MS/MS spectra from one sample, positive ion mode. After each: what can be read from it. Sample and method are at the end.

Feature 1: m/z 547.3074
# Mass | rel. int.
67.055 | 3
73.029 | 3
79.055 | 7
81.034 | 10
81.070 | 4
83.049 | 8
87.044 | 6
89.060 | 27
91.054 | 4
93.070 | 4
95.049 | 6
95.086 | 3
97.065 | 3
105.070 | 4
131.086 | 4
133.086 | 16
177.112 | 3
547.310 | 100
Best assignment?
Small ions: 131.086 C10H11+, 105.070 C8H9+, 97.065 C6H9O+, 95.086 C7H11+, 95.049 C6H7O+, 93.070 C7H9+, 91.054 C7H7+, 89.060 C4H9O2+, 87.044 C4H7O2+, 83.049 C5H7O+, 81.070 C6H9+, 81.034 C5H5O+, 79.055 C6H7+, 73.029 C3H5O2+, 67.055 C5H7+. Often a marker: 89.060 (polyethylene glycol unit); isomers are possible. It comes off at 4.3 min.

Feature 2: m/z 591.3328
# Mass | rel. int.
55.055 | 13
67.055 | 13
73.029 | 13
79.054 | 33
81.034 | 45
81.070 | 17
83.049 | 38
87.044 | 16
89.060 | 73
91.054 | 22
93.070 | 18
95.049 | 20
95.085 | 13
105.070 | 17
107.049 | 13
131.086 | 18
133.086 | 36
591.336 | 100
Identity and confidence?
Small ions: 131.086 C10H11+, 107.049 C7H7O+, 105.070 C8H9+, 95.085 C7H11+, 95.049 C6H7O+, 93.070 C7H9+, 91.054 C7H7+, 89.060 C4H9O2+, 87.044 C4H7O2+, 83.049 C5H7O+, 81.070 C6H9+, 81.034 C5H5O+, 79.054 C6H7+, 73.029 C3H5O2+, 67.055 C5H7+, 55.055 C4H7+. Often a marker: 91.054 (benzyl or tropylium), 89.060 (polyethylene glycol unit); isomers are possible. It comes off at 4.3 min.

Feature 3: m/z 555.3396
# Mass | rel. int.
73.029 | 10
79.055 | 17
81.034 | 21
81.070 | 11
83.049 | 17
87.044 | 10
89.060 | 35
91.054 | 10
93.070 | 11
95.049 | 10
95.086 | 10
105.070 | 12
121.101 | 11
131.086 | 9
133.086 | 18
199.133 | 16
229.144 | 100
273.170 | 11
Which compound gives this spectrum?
Ion formula probably C26H51O12+. Confidence 0.57. It comes off at 4.3 min.
Fragment ions: 73.029 C3H5O2+; 79.055 C6H7+; 81.034 C5H5O+; 81.070 C6H9+; 83.049 C5H7O+; 87.044 C4H7O2+; 89.060 C4H9O2+; 91.054 C7H7+; 93.070 C7H9+; 95.049 C6H7O+; 95.086 C7H11+; 105.070 C8H9+; 121.101 C9H13+; 131.086 C10H11+; 199.133 C11H19O3+; 229.144 C12H21O4+; 273.170 C14H25O5+
Ranked candidates for C26H50O12 [M+H]+: 18% O=C(CCCCCCCCC(=O)OCCOCCOCCOCCO)OCCOCCOCCOCCO; 5% O=C(O)CCCCCCCCC(=O)OCCOCCOCCOCCOCCOCCOCCOCCO (in silico); 77% other

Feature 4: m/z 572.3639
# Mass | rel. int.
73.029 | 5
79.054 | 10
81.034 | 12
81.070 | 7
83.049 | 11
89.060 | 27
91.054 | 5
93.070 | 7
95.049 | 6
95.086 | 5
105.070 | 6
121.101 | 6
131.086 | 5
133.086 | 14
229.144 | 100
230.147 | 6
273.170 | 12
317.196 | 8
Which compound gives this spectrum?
Likely formula C26H50O12 ([M+NH4]+, ion C26H54NO12+). Confidence 0.78. It comes off at 4.3 min.
Fragment ions: 73.029 C3H5O2+; 79.054 C6H7+; 81.034 C5H5O+; 81.070 C6H9+; 83.049 C5H7O+; 89.060 C4H9O2+; 91.054 C7H7+; 93.070 C7H9+; 95.049 C6H7O+; 95.086 C7H11+; 105.070 C8H9+; 121.101 C9H13+; 131.086 C10H11+; 229.144 C12H21O4+; 273.170 C14H25O5+
Ranked candidates for C26H50O12 [M+NH4]+: 17% O=C(CCCCCCCCC(=O)OCCOCCOCCOCCO)OCCOCCOCCOCCO; 5% O=C(O)CCCCCCCCC(=O)OCCOCCOCCOCCOCCOCCOCCOCCO (in silico); 78% other

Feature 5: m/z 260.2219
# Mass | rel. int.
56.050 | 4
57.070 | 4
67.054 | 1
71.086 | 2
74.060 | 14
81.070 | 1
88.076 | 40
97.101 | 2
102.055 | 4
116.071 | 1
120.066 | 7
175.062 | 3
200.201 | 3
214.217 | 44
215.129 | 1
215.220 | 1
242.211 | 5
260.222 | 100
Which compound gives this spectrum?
Likely formula C14H29NO3 ([M+H]+, ion C14H30NO3+). Likely class: Carboxylic acids and derivatives. Confidence 0.99. It comes off at 4.3 min.
Fragment ions: 56.050 C3H6N+; 57.070 C4H9+; 71.086 C5H11+; 74.060 C3H8NO+; 88.076 C4H10NO+; 97.101 C7H13+; 102.055 C4H8NO2+; 120.066 C4H10NO3+; 200.201 C12H26NO+ loss of C2H4O2; 214.217 C13H28NO+ loss of CH2O2; 260.222 precursor
Ranked candidates for C14H29NO3 [M+H]+: 7% CCCCCCCCCCN(CCO)CC(=O)O (in silico); 4% CCCCCCCCCCNC(C(=O)O)C(C)O; 89% other

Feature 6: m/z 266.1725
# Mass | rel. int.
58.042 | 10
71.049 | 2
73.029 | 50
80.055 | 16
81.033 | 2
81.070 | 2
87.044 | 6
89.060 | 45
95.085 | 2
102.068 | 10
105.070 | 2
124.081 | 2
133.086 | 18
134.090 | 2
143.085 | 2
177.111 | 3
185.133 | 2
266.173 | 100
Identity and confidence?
Ion formula probably C13H25NNaO3+. This ion alone may not settle the call. Confidence 0.74. It comes off at 4.3 min.
Fragment ions: 71.049 C4H7O+; 73.029 C3H5O2+; 87.044 C4H7O2+; 266.173 precursor

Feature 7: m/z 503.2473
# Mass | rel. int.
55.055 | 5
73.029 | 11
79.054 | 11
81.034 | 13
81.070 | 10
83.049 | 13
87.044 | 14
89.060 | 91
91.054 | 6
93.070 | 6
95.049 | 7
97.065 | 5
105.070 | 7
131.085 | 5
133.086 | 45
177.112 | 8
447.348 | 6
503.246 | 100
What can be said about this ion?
Tentative formulas, best first: C24H39O11+ (96% of fragment height). Small ions: 131.085 C10H11+, 105.070 C8H9+, 97.065 C6H9O+, 95.049 C6H7O+, 93.070 C7H9+, 91.054 C7H7+, 89.060 C4H9O2+, 87.044 C4H7O2+, 83.049 C5H7O+, 81.070 C6H9+, 81.034 C5H5O+, 79.054 C6H7+, 73.029 C3H5O2+, 55.055 C4H7+. Often a marker: 89.060 (polyethylene glycol unit); isomers are possible. It comes off at 4.3 min.

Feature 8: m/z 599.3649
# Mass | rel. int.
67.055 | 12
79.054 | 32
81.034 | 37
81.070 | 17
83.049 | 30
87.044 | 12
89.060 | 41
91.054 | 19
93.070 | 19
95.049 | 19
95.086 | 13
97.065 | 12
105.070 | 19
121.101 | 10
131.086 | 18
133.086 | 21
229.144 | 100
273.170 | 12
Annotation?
Ion formula probably C28H55O13+. This ion alone may not settle the call. Confidence 0.66. It comes off at 4.3 min.
Fragment ions: 67.055 C5H7+; 79.054 C6H7+; 81.034 C5H5O+; 81.070 C6H9+; 83.049 C5H7O+; 87.044 C4H7O2+; 89.060 C4H9O2+; 91.054 C7H7+; 93.070 C7H9+; 95.049 C6H7O+; 95.086 C7H11+; 97.065 C6H9O+; 105.070 C8H9+; 121.101 C9H13+; 131.086 C10H11+; 229.144 C12H21O4+; 273.170 C14H25O5+

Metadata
Acquired on: Q Exactive
Run type: blank
Method: C18 RP-UHPLC Q Exactive positive
Data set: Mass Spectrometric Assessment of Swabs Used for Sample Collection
Keywords: Swab, metabolomics, GNPS, feces
